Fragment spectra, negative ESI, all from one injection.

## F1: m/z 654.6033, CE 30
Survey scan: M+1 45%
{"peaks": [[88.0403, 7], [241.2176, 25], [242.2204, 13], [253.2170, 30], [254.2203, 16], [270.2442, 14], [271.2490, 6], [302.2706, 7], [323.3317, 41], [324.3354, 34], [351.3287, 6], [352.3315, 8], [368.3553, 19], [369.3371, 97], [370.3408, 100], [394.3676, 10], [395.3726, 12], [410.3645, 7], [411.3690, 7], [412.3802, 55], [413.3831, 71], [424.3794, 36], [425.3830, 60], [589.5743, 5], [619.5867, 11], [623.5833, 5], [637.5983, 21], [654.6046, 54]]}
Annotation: Composition C40H80NO5-; not identified further. A better scan would help confirm this. tR 17.3 min.

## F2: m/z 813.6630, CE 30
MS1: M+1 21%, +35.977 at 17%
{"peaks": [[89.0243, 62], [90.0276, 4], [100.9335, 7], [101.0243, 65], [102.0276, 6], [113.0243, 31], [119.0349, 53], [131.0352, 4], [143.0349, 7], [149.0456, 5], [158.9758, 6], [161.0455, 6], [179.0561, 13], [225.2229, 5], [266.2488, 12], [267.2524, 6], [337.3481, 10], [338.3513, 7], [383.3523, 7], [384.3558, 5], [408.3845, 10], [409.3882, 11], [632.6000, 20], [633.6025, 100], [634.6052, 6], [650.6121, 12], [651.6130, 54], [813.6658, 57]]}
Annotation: Composition C47H90NO9-; not identified further. What was isolated is the M+1 isotope of that ion. tR 17.4 min.

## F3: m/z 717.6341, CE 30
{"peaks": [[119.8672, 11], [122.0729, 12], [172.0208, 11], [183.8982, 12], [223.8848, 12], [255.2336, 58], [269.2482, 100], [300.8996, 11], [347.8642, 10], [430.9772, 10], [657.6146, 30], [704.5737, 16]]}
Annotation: Precursor loses C2H4O2 to 657.6146. Ranked ion formulas (unconfirmed): C41H85N2O7-, score 0.09. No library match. The spectrum may be mixed. tR 17.4 min.

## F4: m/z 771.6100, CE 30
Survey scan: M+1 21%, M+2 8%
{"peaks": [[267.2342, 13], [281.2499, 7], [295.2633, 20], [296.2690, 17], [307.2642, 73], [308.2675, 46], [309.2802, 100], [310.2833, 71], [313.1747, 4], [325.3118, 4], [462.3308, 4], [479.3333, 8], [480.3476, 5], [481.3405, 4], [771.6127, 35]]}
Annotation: A weak lead: PC O-36:2, C44H86NO7P, [M-H]-. What was isolated is the M+1 isotope of that ion. tR 17.5 min.

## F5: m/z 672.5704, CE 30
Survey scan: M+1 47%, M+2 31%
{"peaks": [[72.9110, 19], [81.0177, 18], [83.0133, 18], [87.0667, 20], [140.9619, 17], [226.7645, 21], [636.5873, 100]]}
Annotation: Likely inorganic or metal-containing ion. tR 17.6 min.

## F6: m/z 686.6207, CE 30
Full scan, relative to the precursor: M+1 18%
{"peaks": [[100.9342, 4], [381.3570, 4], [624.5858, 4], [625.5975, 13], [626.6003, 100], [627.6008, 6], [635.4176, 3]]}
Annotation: Tentative composition C41H82NO6-. What was isolated is the M+2 isotope of that ion. tR 17.7 min.

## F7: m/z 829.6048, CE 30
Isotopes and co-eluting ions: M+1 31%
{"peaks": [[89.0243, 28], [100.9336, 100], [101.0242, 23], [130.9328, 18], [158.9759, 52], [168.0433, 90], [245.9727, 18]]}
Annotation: No confident formula. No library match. tR 17.7 min.

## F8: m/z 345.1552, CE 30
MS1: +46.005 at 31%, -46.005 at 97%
{"peaks": [[59.0138, 100, "C2H3O2-"], [62.5737, 24], [90.7196, 22], [108.1200, 23], [160.5203, 28], [345.1562, 31, "C16H25O8- (precursor)"]]}
Annotation: Composition C16H25O8-; not identified further. A better scan would help confirm this. tR 17.8 min.

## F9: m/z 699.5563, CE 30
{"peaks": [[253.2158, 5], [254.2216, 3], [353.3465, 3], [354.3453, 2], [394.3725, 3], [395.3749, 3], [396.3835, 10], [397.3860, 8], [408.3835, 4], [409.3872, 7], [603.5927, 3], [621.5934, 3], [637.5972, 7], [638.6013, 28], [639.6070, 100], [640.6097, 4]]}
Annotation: Tentative composition C44H75O6-. Some main peaks are unassigned, so the spectrum may be mixed. tR 17.8 min.

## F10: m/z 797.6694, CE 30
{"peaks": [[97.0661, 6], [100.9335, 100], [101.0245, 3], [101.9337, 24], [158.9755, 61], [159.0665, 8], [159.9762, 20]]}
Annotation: No confident formula. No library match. The spectrum may be mixed. tR 17.8 min.

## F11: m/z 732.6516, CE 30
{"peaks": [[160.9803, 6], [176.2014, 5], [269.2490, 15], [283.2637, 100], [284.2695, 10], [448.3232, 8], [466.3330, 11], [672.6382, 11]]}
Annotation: Ranked ion formulas (unconfirmed): C46H86NO5-, score 0.58. The first would be C44H83NO3 as [M+CH3COO]-. Assuming C46H86NO5-: assigned ions: 283.2637 C18H35O2-, 269.2490 C17H33O2-. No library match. The spectrum may be mixed. tR 17.9 min.

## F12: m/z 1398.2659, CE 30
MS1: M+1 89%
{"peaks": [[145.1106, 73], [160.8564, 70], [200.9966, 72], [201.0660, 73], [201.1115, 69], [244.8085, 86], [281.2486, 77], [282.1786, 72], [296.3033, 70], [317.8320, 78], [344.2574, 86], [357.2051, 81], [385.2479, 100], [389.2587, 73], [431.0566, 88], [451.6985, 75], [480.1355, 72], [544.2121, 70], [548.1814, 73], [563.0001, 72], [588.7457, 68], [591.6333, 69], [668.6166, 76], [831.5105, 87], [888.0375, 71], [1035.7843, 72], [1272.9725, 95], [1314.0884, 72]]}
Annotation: Tentative composition C84H169N2O12-. Another ion of the same compound would help confirm this. Some main peaks are unassigned, so the spectrum may be mixed. tR 17.9 min.

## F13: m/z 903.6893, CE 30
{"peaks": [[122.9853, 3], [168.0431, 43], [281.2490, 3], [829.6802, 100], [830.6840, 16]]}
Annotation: Composition C50H97NO10P-; not identified further. What was isolated is the M+1 isotope of that ion. The spectrum may be mixed. tR 18.0 min.

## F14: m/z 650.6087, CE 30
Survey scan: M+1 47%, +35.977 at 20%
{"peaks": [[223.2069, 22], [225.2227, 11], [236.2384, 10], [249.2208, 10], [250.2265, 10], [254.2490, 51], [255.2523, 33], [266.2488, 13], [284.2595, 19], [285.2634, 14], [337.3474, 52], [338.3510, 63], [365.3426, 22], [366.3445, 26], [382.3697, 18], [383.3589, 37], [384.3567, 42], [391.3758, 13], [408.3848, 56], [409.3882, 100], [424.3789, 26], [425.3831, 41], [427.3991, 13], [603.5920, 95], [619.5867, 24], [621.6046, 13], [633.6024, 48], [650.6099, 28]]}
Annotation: Composition C41H80NO4-; not identified further. tR 18.1 min.

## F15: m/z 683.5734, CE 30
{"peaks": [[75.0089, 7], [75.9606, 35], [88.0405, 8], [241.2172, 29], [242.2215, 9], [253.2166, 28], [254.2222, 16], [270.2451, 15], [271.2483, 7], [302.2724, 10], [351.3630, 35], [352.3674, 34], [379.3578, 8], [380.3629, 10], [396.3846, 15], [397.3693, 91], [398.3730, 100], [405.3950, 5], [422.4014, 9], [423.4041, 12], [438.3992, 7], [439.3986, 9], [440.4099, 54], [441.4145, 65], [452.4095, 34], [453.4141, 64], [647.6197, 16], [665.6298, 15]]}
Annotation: No confident formula. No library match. The spectrum may be mixed. tR 18.2 min.

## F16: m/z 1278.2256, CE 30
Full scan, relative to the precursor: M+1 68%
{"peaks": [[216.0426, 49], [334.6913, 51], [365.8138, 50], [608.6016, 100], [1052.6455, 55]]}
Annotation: Tentative composition C80H161N2O8-. Another ion of the same compound would help confirm this. Some main peaks are unassigned, so the spectrum may be mixed. tR 18.2 min.

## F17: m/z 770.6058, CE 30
{"peaks": [[119.0352, 13, "C4H7O4-"], [121.0295, 100, "C7H5O2-"], [152.9964, 13, "C3H6O5P-"], [206.9905, 3], [281.2479, 4, "C18H33O2-"], [301.2198, 9], [303.2318, 41], [304.2368, 18], [309.2804, 21, "C20H37O2-"], [310.2845, 16], [602.5997, 4], [650.6097, 89, "C41H80NO4-"]]}
Annotation: Likely the lipid PC O-36:2 (C44H86NO7P, [M-H]-). The spectrum may be mixed. tR 18.2 min.

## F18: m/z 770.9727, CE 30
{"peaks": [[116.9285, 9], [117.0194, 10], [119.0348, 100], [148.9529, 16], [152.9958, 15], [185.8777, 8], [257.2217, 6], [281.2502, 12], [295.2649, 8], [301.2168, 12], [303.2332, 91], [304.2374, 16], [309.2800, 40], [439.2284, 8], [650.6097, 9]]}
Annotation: No confident formula. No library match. The spectrum may be mixed. tR 18.3 min.

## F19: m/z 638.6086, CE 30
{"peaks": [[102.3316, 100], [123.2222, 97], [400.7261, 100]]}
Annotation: Composition C40H80NO4-; not identified further. A better scan would help confirm this. Some main peaks are unassigned, so the spectrum may be mixed. tR 18.3 min.

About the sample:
Sample origin: Caenorhabditis elegans
MS platform: Thermo Orbitrap ID-X Tribrid
Study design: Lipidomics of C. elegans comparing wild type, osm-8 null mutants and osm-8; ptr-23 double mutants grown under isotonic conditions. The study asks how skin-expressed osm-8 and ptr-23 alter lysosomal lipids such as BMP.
Time: day 1 adult
Material: whole worms (day 1 adults)
Genotype: wild type
Medium: NGM plates with OP50, 51 mM NaCl
Method: negative mode lipidomics, C18
Project: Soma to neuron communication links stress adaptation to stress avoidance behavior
